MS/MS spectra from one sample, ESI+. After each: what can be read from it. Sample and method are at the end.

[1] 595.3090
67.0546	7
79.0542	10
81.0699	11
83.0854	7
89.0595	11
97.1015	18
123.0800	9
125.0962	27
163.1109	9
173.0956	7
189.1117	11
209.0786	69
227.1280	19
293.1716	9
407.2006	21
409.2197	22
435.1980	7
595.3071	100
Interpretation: Small ions: 125.0962 C8H13O+, 97.1015 C7H13+, 89.0595 C4H9O2+, 83.0854 C6H11+, 81.0699 C6H9+, 79.0542 C6H7+, 67.0546 C5H7+. Commonly read as 89.0595 (polyethylene glycol unit), though other structures fit. No confident formula. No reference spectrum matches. Elutes at 4.5 min.

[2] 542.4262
55.0548	14	C4H7+
59.0497	17	C3H7O+
69.0703	31	C5H9+
71.0858	10	C5H11+
81.0700	9	C6H9+
83.0858	23	C6H11+
89.0598	100	C4H9O2+
95.0855	16	C7H11+
97.1014	26	C7H13+
101.0597	9	C5H9O2+
109.1012	10	C8H13+
111.1169	18	C8H15+
125.0965	13	C8H13O+
125.1326	11	C9H17+
133.0860	65	C6H13O3+
177.1119	23	C8H17O4+
327.2020	13	C14H31O8+
507.3918	10
Interpretation: Ion C27H60NO9+, likely [M+NH4]+ of C27H56O9; structure open. Class: Organooxygen compounds. (p = 0.97). Elutes at 4.5 min.
Chance of each structure for C27H56O9 [M+NH4]+: 0.09 CCCCCCCCCCCC(O)COCCOCCOCCOCCOCCOCCOCCO (in silico) | 0.05 CCCCCCCCCCCCOCOCCOCCOCCOCCOCCOCCOCCO | 0.86 something else

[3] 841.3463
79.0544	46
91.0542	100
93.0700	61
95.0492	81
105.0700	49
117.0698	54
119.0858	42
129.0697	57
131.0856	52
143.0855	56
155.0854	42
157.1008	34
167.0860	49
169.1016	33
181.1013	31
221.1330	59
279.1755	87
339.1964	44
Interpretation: Small ions: 169.1016 C13H13+, 167.0860 C13H11+, 157.1008 C12H13+, 155.0854 C12H11+, 143.0855 C11H11+, 131.0856 C10H11+, 129.0697 C10H9+, 119.0858 C9H11+, 117.0698 C9H9+, 105.0700 C8H9+, 95.0492 C6H7O+, 93.0700 C7H9+, 91.0542 C7H7+, 79.0544 C6H7+. Commonly read as 91.0542 (benzyl or tropylium), though other structures fit. No confident formula. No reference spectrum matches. Elutes at 4.6 min.

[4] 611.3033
55.0548	4	C4H7+
69.0702	3	C5H9+
83.0857	12	C6H11+
97.1013	14	C7H13+
107.0857	4	C8H11+
111.0803	7	C7H11O+
125.0962	21	C8H13O+
157.0862	4	C8H13O3+
171.1017	4	C9H15O3+
175.0965	7	C8H15O4+
189.1123	12	C9H17O4+
197.0785	23	C8H14NaO4+
211.0943	48	C9H16NaO4+
213.1122	13	C11H17O4+
227.1281	27	C12H19O4+
423.1989	45	C20H32NaO8+ (C9H16O4 lost)
437.2149	23	C21H34NaO8+ (C8H14O4 lost)
611.3037	100	C29H48NaO12+ (precursor)
Interpretation: Tentative composition C29H48NaO12+. Elutes at 4.6 min.

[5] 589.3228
55.0548	15	C4H7+
83.0858	43	C6H11+
97.1013	41	C7H13+
107.0856	17	C8H11+
111.0806	15	C7H11O+
125.0961	65	C8H13O+
139.0755	14	C8H11O2+
153.0910	24	C9H13O2+
157.0858	16	C8H13O3+
175.0965	31	C8H15O4+
189.1122	66	C9H17O4+
213.1123	48	C11H17O4+
227.1279	100	C12H19O4+
245.1379	12	C12H21O5+
383.2065	34	C20H31O7+
397.2228	21	C21H33O7+ (C8H16O5 lost)
401.2172	40	C20H33O8+ (C9H16O4 lost)
415.2329	22	C21H35O8+ (C8H14O4 lost)
Interpretation: Tentative composition C29H49O12+. Elutes at 4.6 min.

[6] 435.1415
67.0546	3	C5H7+
69.0703	2	C5H9+
71.0496	2	C4H7O+
81.0701	3	C6H9+
93.0702	3	C7H9+
95.0858	3	C7H11+
107.0857	4	C8H11+
109.0655	2	C7H9O+
109.1008	2	C8H13+
123.0424	2	C5H8NaO2+
123.1173	2	C9H15+
125.0961	4	C8H13O+
133.1018	2	C10H13+
147.1165	2	C11H15+
149.0961	2	C10H13O+
161.0958	2	C11H13O+
163.1122	2	C11H15O+
435.1424	100	C23H24NaO7+ (precursor)
Interpretation: Tentative composition C23H24NaO7+. This scan alone may not settle the call. (p = 0.79). Elutes at 4.6 min.

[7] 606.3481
83.0857	27	C6H11+
97.1013	33	C7H13+
111.0805	16	C7H11O+
125.0962	54	C8H13O+
139.0754	12	C8H11O2+
153.0910	15	C9H13O2+
157.0862	12	C8H13O3+
171.1019	11	C9H15O3+
175.0967	25	C8H15O4+
189.1122	56	C9H17O4+
213.1124	49	C11H17O4+
227.1280	100	C12H19O4+
245.1385	13	C12H21O5+
383.2063	39	C20H31O7+
397.2225	22	C21H33O7+
401.2171	50	C20H33O8+
415.2325	26	C21H35O8+ (C8H17NO4 lost)
553.3016	11	C29H45O10+ (2 H2O + NH3 lost)
Interpretation: Tentative composition C29H52NO12+. Elutes at 4.6 min.

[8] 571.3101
55.0548	27	C4H7+
67.0547	17	C5H7+
83.0857	68	C6H11+
97.1013	77	C7H13+
107.0856	22	C8H11+
111.0805	29	C7H11O+
125.0962	100	C8H13O+
139.0753	19	C8H11O2+
153.0911	26	C9H13O2+
157.0862	16	C8H13O3+
171.1017	13	C9H15O3+
175.0966	38	C8H15O4+
189.1122	86	C9H17O4+
213.1124	23	C11H17O4+
227.1280	43	C12H19O4+
245.1380	18	C12H21O5+
383.2062	24	C20H31O7+ (C9H16O4 lost)
571.3135	13	C29H47O11+ (precursor)
Interpretation: Ion C29H47O11+, likely [M+H]+ of C29H46O11; structure open. (p = 0.76). Elutes at 4.6 min.

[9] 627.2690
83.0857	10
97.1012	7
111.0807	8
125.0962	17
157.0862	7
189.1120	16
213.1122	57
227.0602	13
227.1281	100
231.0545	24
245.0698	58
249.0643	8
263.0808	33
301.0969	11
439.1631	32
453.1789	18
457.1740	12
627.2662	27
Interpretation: Small ions: 157.0862 C8H13O3+, 125.0962 C8H13O+, 111.0807 C7H11O+, 97.1012 C7H13+, 83.0857 C6H11+. No confident formula. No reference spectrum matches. Elutes at 4.6 min.

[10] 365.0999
69.0703	1	C5H9+
93.0698	1	C7H9+
95.0858	2	C7H11+
107.0856	2	C8H11+
109.0649	1	C7H9O+
109.1013	2	C8H13+
125.0960	1	C8H13O+
133.1017	1	C10H13+
139.0746	1	C8H11O2+
147.1169	1	C11H15+
149.0602	1	C9H9O2+
153.0912	1	C9H13O2+
157.1008	1	C12H13+
243.0997	2
249.1466	3
321.1098	5	C18H18NaO4+ (CO2 lost)
347.2208	2
365.0996	100	C19H18NaO6+ (precursor)
Interpretation: Tentative composition C19H18NaO6+. (p = 0.61). Elutes at 4.6 min.

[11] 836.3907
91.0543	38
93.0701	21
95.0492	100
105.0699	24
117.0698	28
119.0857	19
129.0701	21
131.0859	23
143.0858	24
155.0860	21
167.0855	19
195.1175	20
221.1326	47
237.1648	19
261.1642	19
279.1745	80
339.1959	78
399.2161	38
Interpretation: Small ions: 155.0860 C12H11+, 143.0858 C11H11+, 131.0859 C10H11+, 129.0701 C10H9+, 119.0857 C9H11+, 117.0698 C9H9+, 105.0699 C8H9+, 95.0492 C6H7O+, 93.0701 C7H9+, 91.0543 C7H7+. Commonly read as 91.0543 (benzyl or tropylium), though other structures fit. No confident formula. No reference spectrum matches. Elutes at 4.6 min.

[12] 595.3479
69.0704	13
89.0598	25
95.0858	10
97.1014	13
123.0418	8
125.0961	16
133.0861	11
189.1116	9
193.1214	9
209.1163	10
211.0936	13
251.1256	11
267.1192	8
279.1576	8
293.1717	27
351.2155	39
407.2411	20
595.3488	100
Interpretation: Tentative composition C32H51O10+. This scan alone may not settle the call. Elutes at 4.6 min.

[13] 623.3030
79.0543	7	C6H7+
81.0700	7	C6H9+
83.0858	7	C6H11+
95.0856	9	C7H11+
97.1012	18	C7H13+
107.0855	8	C8H11+
123.0805	11	C8H11O+
125.0961	24	C8H13O+
135.0804	6	C9H11O+
153.0912	6	C9H13O2+
163.1118	7	C11H15O+
189.1125	19	C9H17O4+
209.0787	83	C9H14NaO4+
211.0947	28	C9H16NaO4+
227.1281	38	C12H19O4+
435.1985	33	C21H32NaO8+ (C9H16O4 lost)
437.2140	24	C21H34NaO8+ (C9H14O4 lost)
623.3034	100	C30H48NaO12+ (precursor)
Interpretation: Tentative composition C30H48NaO12+. (p = 0.58). Elutes at 4.6 min.

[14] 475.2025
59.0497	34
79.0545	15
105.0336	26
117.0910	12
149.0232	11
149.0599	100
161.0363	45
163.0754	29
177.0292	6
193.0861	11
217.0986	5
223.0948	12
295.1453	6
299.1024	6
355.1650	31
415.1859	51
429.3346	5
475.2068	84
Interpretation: Small ions: 117.0910 C6H13O2+, 79.0545 C6H7+, 59.0497 C3H7O+. No confident formula. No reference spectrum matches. Elutes at 4.6 min.

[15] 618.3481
79.0547	10	C6H7+
81.0702	14	C6H9+
95.0857	11	C7H11+
97.1014	31	C7H13+
107.0856	11	C8H11+
123.0804	49	C8H11O+
125.0962	43	C8H13O+
141.0911	13	C8H13O2+
153.0910	19	C9H13O2+
169.0858	9	C9H13O3+
171.1015	12	C9H15O3+
187.0963	13	C9H15O4+
189.1124	47	C9H17O4+
227.1282	100	C12H19O4+
245.1387	9	C12H21O5+
397.2227	30	C21H33O7+
413.2172	65	C21H33O8+
583.3109	21	C30H47O11+ (H2O + NH3 lost)
Interpretation: Tentative composition C30H52NO12+. This ion alone may not settle the call. (p = 0.69). Elutes at 4.6 min.

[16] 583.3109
67.0546	19	C5H7+
79.0545	24	C6H7+
81.0701	40	C6H9+
83.0858	21	C6H11+
95.0856	47	C7H11+
97.1013	58	C7H13+
107.0857	19	C8H11+
123.0804	100	C8H11O+
125.0963	82	C8H13O+
141.0910	19	C8H13O2+
153.0915	54	C9H13O2+
187.0968	26	C9H15O4+
189.1122	71	C9H17O4+
227.1284	51	C12H19O4+
243.1232	19	C12H19O5+
395.2074	27	C21H31O7+ (C9H16O4 lost)
397.2219	25	C21H33O7+ (C9H14O4 lost)
583.3154	21	C30H47O11+ (precursor)
Interpretation: Tentative composition C30H47O11+. This ion alone may not settle the call. (p = 0.73). Elutes at 4.6 min.

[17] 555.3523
55.0548	27	C4H7+
67.0546	41	C5H7+
71.0858	29	C5H11+
81.0700	32	C6H9+
83.0857	39	C6H11+
93.0700	25	C7H9+
95.0859	30	C7H11+
97.1013	93	C7H13+
99.0805	28	C6H11O+
107.0856	41	C8H11+
109.1013	28	C8H13+
125.0962	100	C8H13O+
173.1328	26	C13H17+
189.1127	76	C9H17O4+
227.1285	80	C12H19O4+
245.1382	35	C12H21O5+
275.2004	25	C18H27O2+
293.2111	68	C18H29O3+
Interpretation: Tentative composition C30H51O9+. (p = 0.78). Elutes at 4.6 min.

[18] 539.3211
55.0548	17	C4H7+
67.0546	16	C5H7+
79.0546	13	C6H7+
81.0700	11	C6H9+
83.0857	18	C6H11+
93.0698	8	C7H9+
97.1013	63	C7H13+
107.0856	22	C8H11+
109.1012	8	C8H13+
125.0962	93	C8H13O+
135.0804	12	C9H11O+
143.1068	12	C8H15O2+
153.0910	32	C9H13O2+
171.1017	16	C9H15O3+
189.1123	100	C9H17O4+
227.1279	35	C12H19O4+
369.2277	11	C20H33O6+ (C9H14O3 lost)
539.3220	32	C29H47O9+ (precursor)
Interpretation: Tentative composition C29H47O9+. This ion alone may not settle the call. (p = 0.82). Elutes at 4.6 min.

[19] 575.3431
55.0548	16	C4H7+
67.0546	10	C5H7+
83.0857	19	C6H11+
97.1013	71	C7H13+
107.0856	21	C8H11+
125.0962	100	C8H13O+
143.1067	12	C8H15O2+
153.0911	18	C9H13O2+
171.1015	16	C9H15O3+
189.1122	96	C9H17O4+
227.1279	77	C12H19O4+
245.1385	21	C12H21O5+
369.2274	37	C20H33O6+
387.2379	42	C20H35O7+ (C9H16O4 lost)
397.2224	10	C21H33O7+ (C8H18O4 lost)
415.2328	23	C21H35O8+ (C8H16O3 lost)
539.3212	13	C29H47O9+ (2 H2O lost)
557.3325	8	C29H49O10+ (H2O lost)
Interpretation: Tentative composition C29H51O11+. Elutes at 4.6 min.

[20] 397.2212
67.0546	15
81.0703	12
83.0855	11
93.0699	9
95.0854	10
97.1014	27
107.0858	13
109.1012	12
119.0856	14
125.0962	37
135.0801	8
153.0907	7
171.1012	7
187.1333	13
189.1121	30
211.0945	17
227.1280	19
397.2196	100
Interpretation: Small ions: 135.0801 C9H11O+, 125.0962 C8H13O+, 119.0856 C9H11+, 109.1012 C8H13+, 107.0858 C8H11+, 97.1014 C7H13+, 95.0854 C7H11+, 93.0699 C7H9+, 83.0855 C6H11+, 81.0703 C6H9+, 67.0546 C5H7+. Ranked ion formulas (unconfirmed): C21H33O7+ (score 0.29, explains 91%). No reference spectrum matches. Elutes at 4.7 min.

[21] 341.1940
67.0547	9	C5H7+
71.0859	9	C5H11+
81.0701	12	C6H9+
95.0855	24	C7H11+
97.1013	8	C7H13+
99.0805	9	C6H11O+
105.0335	11	C7H5O+
109.1014	17	C8H13+
119.0858	8	C9H11+
123.0809	19	C8H11O+
125.0962	8	C8H13O+
149.0600	25	C9H9O2+ (C7H21NaO4 lost)
153.0913	7	C9H13O2+ (C7H17NaO4 lost)
189.0911	12
207.1022	8
225.1123	9
269.1364	11	C12H22NaO5+ (C4H8O lost)
341.1938	100	C16H30NaO6+ (precursor)
Interpretation: Ion C16H30NaO6+, likely [M+Na]+ of C16H30O6; structure open. This scan alone may not settle the call. (p = 0.71). Elutes at 4.7 min.

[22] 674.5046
55.0548	3
57.0340	6	C3H5O+
59.0496	100	C3H7O+
81.0336	3
83.0857	4	C6H11+
87.0443	3
89.0599	20	C4H9O2+ from *COC(C)CO
97.1014	4	C7H13+
99.0808	3
111.1166	3
115.0753	6	C6H11O2+
117.0910	40	C6H13O2+
125.0968	3
133.0859	12	C6H13O3+
175.1328	12	C9H19O3+
177.1123	5	C8H17O4+
227.1285	4
459.2780	3
Interpretation: [M+NH4]+ of C33H68O12, probably PPG (11), CC(O)COC(C)COC(C)COC(C)COC(C)COC(C)COC(C)COC(C)COC(C)COC(C)COC(C)CO. Class: Organooxygen compounds. (p = 0.90). Elutes at 4.7 min.
Chance of each structure for C33H68O12 [M+NH4]+: 0.90 PPG (11), CC(O)COC(C)COC(C)COC(C)COC(C)COC(C)COC(C)COC(C)COC(C)COC(C)COC(C)CO | 0.10 something else

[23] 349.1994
55.0547	3	C4H7+
81.0702	5	C6H9+
95.0858	5	C7H11+
105.0700	4	C8H9+
107.0855	6	C8H11+
109.1011	3	C8H13+
125.0958	3	C8H13O+
149.0964	5	C10H13O+
155.1068	4	C9H15O2+ (C9H15NaO3 lost)
159.1171	4	C12H15+ (C6H15NaO5 lost)
162.9787	3
163.1119	3	C11H15O+ (C7H15NaO4 lost)
180.9895	7
236.0902	3
303.2316	3
331.1897	12
331.2244	4
349.1982	100	C18H30NaO5+ (precursor)
Interpretation: Tentative composition C18H30NaO5+. This scan alone may not settle the call. (p = 0.74). Elutes at 4.7 min.

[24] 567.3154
55.0548	8	C4H7+
67.0547	9	C5H7+
79.0545	7	C6H7+
83.0857	9	C6H11+
97.1013	29	C7H13+
107.0856	12	C8H11+
125.0962	40	C8H13O+
135.0805	6	C9H11O+
153.0911	100	C9H13O2+
163.0754	7	C10H11O2+
171.1019	7	C9H15O3+
189.1122	35	C9H17O4+
227.1280	28	C12H19O4+
305.1749	9	C18H25O4+
379.2118	23	C21H31O6+ (C9H16O4 lost)
397.2228	7	C21H33O7+ (C9H14O3 lost)
549.3059	6	C30H45O9+ (H2O lost)
567.3156	9	C30H47O10+ (precursor)
Interpretation: Tentative composition C30H47O10+. This ion alone may not settle the call. (p = 0.58). Elutes at 4.7 min.

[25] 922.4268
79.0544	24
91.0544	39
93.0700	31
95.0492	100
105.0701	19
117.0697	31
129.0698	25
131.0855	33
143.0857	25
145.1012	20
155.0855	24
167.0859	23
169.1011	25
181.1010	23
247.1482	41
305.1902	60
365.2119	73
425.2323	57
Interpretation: Small ions: 169.1011 C13H13+, 167.0859 C13H11+, 155.0855 C12H11+, 145.1012 C11H13+, 143.0857 C11H11+, 131.0855 C10H11+, 129.0698 C10H9+, 117.0697 C9H9+, 105.0701 C8H9+, 95.0492 C6H7O+, 93.0700 C7H9+, 91.0544 C7H7+, 79.0544 C6H7+. Commonly read as 91.0544 (benzyl or tropylium), though other structures fit. No confident formula. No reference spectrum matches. Elutes at 4.7 min.

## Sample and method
Organism or sample type: Homo sapiens
Instrument: Q Exactive
Sample metadata: method: C18 reverse phase, positive ESI, Q Exactive; time: day 6; material: saliva swab; treatment: bacteriophage therapy with antibiotics; extract: methanol-water (4:1); clinical group: Staphylococcus aureus device infection
Title: Bacteriophage
